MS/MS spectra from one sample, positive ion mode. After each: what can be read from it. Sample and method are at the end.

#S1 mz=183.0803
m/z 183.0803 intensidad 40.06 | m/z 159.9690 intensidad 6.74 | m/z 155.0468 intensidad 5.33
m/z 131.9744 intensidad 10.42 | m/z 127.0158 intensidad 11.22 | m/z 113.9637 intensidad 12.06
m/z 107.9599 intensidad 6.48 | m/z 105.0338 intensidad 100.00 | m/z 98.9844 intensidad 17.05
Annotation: Likely Benzophenone, O=C(c1ccccc1)c1ccccc1 (C13H10O, [M+H]+). Class: Benzene and substituted derivatives. A better scan would help confirm this. Eluted at 1082 s.
Ranked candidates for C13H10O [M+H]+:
Benzophenone, O=C(c1ccccc1)c1ccccc1, p=0.89
none of these, p=0.11
Assigned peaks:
m/z 105.0338 C7H5O+ benzoyl
m/z 183.0803 C13H11O+ (precursor)

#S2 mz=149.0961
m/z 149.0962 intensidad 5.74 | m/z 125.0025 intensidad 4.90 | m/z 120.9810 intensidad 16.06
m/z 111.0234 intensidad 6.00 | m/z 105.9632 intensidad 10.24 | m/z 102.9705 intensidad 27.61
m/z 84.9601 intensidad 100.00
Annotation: The ion is C10H13O+. May be an in-source fragment. Much of the strong signal is not assigned to this ion. Eluted at 1029 s.

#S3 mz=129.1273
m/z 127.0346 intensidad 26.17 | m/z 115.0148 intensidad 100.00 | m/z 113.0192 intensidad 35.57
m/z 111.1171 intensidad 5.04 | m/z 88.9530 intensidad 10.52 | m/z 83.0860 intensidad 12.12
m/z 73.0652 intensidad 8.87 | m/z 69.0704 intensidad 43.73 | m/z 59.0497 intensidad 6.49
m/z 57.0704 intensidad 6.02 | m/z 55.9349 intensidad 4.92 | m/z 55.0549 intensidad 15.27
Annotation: Ion C8H17O+, likely [M+H]+ of C8H16O; structure open. Much of the strong signal is not assigned to this ion. Eluted at 1094 s.

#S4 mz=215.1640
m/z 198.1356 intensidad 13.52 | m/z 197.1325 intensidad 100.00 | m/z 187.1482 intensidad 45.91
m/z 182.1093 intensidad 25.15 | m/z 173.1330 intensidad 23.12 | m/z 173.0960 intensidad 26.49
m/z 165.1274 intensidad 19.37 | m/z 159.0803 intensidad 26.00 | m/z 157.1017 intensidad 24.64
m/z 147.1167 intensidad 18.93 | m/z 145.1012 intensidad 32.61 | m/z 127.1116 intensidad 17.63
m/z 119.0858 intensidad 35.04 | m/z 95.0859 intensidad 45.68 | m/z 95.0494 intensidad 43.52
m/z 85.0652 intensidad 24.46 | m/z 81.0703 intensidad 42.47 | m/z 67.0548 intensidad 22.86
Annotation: Ion formula probably C12H23O3+. Eluted at 1028 s.
Assigned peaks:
m/z 67.0548 C5H7+
m/z 81.0703 C6H9+
m/z 85.0652 C5H9O+
m/z 95.0494 C6H7O+
m/z 95.0859 C7H11+
m/z 119.0858 C9H11+
m/z 127.1116 C8H15O+
m/z 145.1012 C11H13+
m/z 147.1167 C11H15+
m/z 165.1274 C11H17O+

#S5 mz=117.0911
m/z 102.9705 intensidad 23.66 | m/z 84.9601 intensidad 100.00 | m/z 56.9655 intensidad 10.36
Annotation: Ion formula probably C6H13O2+. Much of the strong signal is not assigned to this ion. Eluted at 1107 s.

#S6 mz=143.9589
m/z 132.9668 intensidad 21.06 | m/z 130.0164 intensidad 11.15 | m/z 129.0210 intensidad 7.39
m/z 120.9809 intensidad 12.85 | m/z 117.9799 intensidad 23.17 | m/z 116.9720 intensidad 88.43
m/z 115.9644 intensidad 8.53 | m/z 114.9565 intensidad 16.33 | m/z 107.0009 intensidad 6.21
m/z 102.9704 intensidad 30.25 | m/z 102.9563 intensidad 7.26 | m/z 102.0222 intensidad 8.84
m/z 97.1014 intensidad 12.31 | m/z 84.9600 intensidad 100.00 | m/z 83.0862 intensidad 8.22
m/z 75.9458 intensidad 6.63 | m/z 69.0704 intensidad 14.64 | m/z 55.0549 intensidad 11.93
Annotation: Likely inorganic or metal-containing ion. Eluted at 1072 s.

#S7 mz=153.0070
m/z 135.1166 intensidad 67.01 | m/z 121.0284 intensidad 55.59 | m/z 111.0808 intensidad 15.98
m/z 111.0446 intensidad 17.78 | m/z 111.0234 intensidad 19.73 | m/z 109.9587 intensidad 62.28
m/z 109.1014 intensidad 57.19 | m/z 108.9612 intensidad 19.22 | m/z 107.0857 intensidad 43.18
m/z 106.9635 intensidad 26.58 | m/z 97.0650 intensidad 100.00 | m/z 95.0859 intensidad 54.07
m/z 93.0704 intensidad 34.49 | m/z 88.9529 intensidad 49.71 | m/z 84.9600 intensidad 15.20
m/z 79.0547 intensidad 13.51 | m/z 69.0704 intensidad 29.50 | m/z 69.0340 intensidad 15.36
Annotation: Unknown. Eluted at 1038 s.

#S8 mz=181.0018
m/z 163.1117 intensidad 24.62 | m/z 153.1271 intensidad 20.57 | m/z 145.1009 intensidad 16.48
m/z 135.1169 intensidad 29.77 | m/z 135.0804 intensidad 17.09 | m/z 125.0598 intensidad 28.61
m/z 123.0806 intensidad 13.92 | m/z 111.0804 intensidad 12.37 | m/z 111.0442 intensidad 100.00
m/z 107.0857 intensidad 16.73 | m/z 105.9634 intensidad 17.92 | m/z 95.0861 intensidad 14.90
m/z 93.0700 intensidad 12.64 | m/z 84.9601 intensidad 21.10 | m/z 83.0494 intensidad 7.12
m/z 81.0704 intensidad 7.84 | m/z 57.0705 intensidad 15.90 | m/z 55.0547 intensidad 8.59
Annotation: No confident match or formula. Eluted at 1096 s.

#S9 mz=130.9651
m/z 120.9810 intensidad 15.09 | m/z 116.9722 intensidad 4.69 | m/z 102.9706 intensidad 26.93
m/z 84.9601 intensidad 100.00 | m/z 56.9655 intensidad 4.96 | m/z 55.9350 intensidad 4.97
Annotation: Likely inorganic or metal-containing ion. Eluted at 1057 s.

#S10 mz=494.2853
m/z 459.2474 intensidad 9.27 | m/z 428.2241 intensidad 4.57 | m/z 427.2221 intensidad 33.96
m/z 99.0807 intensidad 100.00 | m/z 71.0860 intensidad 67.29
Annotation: Formula candidates: C25H40N3O7+ (score 0.11, explains 74%). By mass alone: 99.0807 C6H11O+, 71.0860 C5H11+. Eluted at 1096 s.

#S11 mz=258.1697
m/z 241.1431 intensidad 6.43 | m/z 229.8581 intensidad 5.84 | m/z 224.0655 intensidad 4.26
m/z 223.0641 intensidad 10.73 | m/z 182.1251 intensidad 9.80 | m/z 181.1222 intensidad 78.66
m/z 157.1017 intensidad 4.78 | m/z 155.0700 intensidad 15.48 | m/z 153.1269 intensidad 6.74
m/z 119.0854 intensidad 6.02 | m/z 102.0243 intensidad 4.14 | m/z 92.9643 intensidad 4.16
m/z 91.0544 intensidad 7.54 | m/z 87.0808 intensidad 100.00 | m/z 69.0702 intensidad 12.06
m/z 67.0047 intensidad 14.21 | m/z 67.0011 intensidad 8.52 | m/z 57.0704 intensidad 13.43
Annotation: Ion C13H24NO4+, likely [M+NH4]+ of C13H20O4; structure open. Eluted at 1097 s.
Assigned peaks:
m/z 57.0704 C4H9+
m/z 69.0702 C5H9+
m/z 87.0808 C5H11O+
m/z 91.0544 C7H7+
m/z 119.0854 C9H11+
m/z 153.1269 C10H17O+
m/z 155.0700 C8H11O3+
m/z 157.1017 C12H13+
m/z 181.1222 C11H17O2+
m/z 241.1431 C13H21O4+

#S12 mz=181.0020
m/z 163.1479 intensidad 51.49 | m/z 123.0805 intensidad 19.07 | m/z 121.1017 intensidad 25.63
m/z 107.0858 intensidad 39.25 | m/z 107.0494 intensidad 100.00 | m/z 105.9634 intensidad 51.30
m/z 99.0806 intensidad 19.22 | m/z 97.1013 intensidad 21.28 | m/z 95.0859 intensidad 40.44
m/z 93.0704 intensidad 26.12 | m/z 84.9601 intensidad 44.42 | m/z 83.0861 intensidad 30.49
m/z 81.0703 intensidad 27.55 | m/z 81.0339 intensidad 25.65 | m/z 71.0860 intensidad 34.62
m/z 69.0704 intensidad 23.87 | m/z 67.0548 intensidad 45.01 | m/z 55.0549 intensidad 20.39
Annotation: Likely inorganic or metal-containing ion. A better scan would help confirm this. Eluted at 1047 s.

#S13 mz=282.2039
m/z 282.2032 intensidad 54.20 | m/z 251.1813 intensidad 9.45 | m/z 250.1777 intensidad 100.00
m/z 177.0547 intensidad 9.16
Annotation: Tentatively CCCCCCCCCCCNC(CO)C(=O)O or a related isomer (C14H29NO3, [M+Na]+). Class: Carboxylic acids and derivatives. This ion alone may not settle the call. Eluted at 1047 s.
Assigned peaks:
m/z 250.1777 C13H25NNaO2+
m/z 282.2032 C14H29NNaO3+ (precursor)

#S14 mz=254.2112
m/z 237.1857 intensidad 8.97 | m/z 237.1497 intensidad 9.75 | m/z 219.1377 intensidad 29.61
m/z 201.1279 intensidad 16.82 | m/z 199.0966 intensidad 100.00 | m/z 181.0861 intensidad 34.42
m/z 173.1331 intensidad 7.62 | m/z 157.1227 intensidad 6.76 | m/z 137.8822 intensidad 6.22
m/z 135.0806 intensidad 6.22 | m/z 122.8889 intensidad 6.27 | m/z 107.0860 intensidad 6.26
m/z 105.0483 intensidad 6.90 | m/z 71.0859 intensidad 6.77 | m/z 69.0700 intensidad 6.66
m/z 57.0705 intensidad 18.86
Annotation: By mass alone: 157.1227 C9H17O2+, 107.0860 C8H11+, 71.0859 C5H11+, 69.0700 C5H9+, 57.0705 C4H9+. Eluted at 1094 s.

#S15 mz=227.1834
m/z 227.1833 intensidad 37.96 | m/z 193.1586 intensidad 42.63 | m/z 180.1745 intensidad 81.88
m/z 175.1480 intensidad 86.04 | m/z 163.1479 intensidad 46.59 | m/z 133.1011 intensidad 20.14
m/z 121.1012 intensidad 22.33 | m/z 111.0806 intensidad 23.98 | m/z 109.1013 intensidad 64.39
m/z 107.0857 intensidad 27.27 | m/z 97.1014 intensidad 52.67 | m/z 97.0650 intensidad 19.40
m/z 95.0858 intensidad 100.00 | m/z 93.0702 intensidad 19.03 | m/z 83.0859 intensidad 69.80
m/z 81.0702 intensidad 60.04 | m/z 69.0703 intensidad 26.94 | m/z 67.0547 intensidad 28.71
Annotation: The ion is C13H24NO2+. The selected precursor is its M+1 isotope peak. Eluted at 1048 s.

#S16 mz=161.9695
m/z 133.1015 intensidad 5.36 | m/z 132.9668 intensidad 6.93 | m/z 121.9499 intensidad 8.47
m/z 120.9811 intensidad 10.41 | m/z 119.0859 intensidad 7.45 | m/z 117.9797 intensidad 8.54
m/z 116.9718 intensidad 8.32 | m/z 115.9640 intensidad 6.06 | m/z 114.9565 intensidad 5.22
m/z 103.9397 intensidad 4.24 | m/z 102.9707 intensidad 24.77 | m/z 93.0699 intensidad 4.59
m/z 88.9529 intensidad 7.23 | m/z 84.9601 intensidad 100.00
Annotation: Likely inorganic or metal-containing ion. Eluted at 1087 s.

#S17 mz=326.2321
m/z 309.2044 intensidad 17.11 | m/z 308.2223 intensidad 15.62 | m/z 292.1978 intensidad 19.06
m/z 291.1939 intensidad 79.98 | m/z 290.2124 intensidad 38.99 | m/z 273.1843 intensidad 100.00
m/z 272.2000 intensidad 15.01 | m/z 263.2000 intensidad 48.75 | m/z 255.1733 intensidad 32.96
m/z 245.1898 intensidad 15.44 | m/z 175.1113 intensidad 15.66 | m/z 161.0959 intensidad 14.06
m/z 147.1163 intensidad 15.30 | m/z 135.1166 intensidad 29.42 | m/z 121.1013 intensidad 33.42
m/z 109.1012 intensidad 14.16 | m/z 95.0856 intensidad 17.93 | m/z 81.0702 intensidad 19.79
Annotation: The ion is C18H32NO4+. Eluted at 1069 s.

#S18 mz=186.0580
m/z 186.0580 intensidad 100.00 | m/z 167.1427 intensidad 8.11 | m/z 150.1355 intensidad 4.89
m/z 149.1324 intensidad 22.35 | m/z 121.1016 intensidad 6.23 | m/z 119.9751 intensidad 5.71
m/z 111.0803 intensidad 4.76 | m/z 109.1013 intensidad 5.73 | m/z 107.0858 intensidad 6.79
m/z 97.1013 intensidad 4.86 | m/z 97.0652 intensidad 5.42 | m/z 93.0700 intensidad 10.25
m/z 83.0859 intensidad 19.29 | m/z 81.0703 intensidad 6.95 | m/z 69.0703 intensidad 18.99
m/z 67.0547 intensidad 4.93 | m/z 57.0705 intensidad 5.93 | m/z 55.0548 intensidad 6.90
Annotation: By mass alone: 111.0803 C7H11O+, 107.0858 C8H11+, 97.0652 C6H9O+, 93.0700 C7H9+, 83.0859 C6H11+, 81.0703 C6H9+, 69.0703 C5H9+, 67.0547 C5H7+, 57.0705 C4H9+, 55.0548 C4H7+. Eluted at 1039 s.

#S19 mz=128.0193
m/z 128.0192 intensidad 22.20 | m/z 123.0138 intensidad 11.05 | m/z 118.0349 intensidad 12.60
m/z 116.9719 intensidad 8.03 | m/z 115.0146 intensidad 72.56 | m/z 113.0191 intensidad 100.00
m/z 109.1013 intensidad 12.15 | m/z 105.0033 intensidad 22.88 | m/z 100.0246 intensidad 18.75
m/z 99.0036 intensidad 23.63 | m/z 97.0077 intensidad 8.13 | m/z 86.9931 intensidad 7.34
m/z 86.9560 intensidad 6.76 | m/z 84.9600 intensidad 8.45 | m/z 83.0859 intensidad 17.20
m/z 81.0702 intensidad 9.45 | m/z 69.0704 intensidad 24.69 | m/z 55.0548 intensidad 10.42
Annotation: Losses from the precursor: CO to 100.0246. Eluted at 1067 s.

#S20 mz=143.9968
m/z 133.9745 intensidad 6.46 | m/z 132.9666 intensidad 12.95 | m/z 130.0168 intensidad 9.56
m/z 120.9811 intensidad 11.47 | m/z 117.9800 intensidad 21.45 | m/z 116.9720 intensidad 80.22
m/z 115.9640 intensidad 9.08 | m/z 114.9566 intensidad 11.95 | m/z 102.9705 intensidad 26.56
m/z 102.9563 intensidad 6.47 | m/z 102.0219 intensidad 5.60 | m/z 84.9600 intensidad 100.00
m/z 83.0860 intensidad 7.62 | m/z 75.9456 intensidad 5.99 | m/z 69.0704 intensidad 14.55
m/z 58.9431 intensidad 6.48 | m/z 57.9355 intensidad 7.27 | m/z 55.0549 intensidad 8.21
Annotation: Likely inorganic or metal-containing ion. Eluted at 1054 s.

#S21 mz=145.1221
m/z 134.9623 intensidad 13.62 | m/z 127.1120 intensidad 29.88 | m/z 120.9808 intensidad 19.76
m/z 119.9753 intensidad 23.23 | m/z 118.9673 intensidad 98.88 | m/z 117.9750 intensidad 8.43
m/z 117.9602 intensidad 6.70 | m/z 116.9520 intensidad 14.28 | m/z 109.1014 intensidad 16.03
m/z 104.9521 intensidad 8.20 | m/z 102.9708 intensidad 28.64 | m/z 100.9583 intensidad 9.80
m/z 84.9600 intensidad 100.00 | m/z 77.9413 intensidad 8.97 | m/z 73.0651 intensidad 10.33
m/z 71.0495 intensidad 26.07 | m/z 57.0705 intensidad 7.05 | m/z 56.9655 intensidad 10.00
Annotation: Ion C8H17O2+, likely [M+H]+ of C8H16O2; structure open. Much of the strong signal is not assigned to this ion. Eluted at 1048 s.

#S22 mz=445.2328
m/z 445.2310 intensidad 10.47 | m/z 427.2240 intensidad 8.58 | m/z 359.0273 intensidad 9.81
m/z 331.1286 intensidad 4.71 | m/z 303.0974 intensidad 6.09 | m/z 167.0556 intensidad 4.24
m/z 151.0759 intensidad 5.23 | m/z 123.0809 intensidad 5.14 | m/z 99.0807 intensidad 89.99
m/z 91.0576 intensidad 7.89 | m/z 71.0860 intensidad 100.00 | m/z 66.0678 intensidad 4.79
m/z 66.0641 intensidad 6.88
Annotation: Formula candidates: C24H33N2O6+ (score 0.79, explains 70%). If right, neutral C24H32N2O6, [M+H]+. Assuming C24H33N2O6+: main product ions: 427.2240 C24H31N2O5+, 331.1286 C17H19N2O5+, 303.0974 C15H15N2O5+, 167.0556 C5H11O6+, 151.0759 C9H11O2+, 123.0809 C8H11O+, 99.0807 C6H11O+, 71.0860 C5H11+. Eluted at 1097 s.

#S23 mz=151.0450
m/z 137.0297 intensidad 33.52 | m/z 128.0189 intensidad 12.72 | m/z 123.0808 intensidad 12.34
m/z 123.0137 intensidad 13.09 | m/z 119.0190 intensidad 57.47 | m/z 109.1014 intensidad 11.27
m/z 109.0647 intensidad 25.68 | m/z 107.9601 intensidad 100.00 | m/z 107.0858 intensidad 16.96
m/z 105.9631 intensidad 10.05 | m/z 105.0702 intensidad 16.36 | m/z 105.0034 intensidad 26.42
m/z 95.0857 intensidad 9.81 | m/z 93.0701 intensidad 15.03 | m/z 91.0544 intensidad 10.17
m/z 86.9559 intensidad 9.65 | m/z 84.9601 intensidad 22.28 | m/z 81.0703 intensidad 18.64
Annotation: Losses from the precursor: C2H4 to 123.0137, CH4O to 119.0190, C2H6O to 105.0034. By mass alone: 105.0702 C8H9+, 91.0544 C7H7+. Eluted at 1095 s.

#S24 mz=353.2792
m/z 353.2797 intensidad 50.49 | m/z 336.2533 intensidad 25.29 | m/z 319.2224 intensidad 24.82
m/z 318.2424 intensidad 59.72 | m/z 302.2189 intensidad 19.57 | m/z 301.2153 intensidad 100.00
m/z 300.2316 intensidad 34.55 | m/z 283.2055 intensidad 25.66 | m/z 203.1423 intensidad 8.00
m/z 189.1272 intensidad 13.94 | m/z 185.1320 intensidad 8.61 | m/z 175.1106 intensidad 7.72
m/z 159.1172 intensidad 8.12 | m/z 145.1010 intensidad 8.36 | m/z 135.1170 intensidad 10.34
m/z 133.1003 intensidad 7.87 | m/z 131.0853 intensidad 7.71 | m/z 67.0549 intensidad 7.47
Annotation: Losses from the precursor: NH3 to 336.2533, H2O + NH3 to 318.2424. By mass alone: 145.1010 C11H13+, 135.1170 C10H15+, 131.0853 C10H11+, 67.0549 C5H7+. Eluted at 1073 s.

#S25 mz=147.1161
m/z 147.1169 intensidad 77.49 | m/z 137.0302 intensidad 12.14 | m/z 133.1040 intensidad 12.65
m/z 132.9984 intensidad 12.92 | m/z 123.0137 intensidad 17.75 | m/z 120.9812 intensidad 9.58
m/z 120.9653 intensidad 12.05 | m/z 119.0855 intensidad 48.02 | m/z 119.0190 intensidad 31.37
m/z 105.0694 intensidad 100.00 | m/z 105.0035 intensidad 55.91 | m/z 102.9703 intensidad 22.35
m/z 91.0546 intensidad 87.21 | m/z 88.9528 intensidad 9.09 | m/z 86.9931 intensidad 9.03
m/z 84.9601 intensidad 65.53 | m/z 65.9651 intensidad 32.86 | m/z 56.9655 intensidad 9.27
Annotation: Ion formula probably C11H15+. This spectrum alone may not be enough to confirm it. Eluted at 1094 s.

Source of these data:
Organism: Pavona decussata
Mass spectrometer: ThermoTM Q-ExactiveTM mass spectrometer
Preparation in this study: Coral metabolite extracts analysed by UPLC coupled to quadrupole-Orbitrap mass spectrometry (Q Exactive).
Sample: material: coral
Project: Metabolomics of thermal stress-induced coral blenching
